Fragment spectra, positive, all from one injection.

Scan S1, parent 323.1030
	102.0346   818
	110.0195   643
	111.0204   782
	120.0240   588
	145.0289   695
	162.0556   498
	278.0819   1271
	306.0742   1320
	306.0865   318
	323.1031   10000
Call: Ion formula probably C18H15N2O4+. Confidence 0.66. Observed at 5.7 min.
Assigned peaks: 102.0346 C7H4N+; 145.0289 C9H5O2+ (C9H10N2O2 lost); 162.0556 C9H8NO2+ (C9H7NO2 lost); 278.0819 C17H12NO3+ (CH3NO lost); 306.0742 C18H12NO4+ (NH3 lost); 323.1031 C18H15N2O4+ (precursor)

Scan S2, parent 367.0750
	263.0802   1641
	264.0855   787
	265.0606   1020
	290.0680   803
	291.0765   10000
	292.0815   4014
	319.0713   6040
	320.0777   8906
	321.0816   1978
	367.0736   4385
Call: Reads as metal adduct ion. Confidence 0.53. Observed at 6.0 min.

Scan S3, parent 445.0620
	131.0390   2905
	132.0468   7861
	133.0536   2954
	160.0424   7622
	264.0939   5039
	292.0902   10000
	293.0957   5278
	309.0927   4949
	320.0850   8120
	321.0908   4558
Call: Reads as calcium adduct ion (CaC16H21O12+). Confidence 0.51. Observed at 6.3 min.

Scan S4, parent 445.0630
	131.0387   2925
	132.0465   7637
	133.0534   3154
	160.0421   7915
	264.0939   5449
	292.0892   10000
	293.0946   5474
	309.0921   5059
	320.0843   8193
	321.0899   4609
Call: Reads as calcium adduct ion (CaC16H21O12+). Confidence 0.51. Observed at 6.3 min.

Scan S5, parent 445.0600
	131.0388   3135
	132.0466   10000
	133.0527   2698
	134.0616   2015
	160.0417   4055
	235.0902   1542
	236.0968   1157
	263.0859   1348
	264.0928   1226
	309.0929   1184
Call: Reads as calcium adduct ion (CaC16H21O12+). Confidence 0.51. Observed at 6.3 min.

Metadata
Organism or sample type: Fungi
Instrument: Xevo G2-S QTof
Run details: extract: ethyl acetate, C18 solid phase extraction; medium: solid medium; material: fungal culture extract; method: reverse phase C18, positive ESI, Xevo G2-S QTof
Data set: Metabolomic data of fungi from the Brazilian Amazon
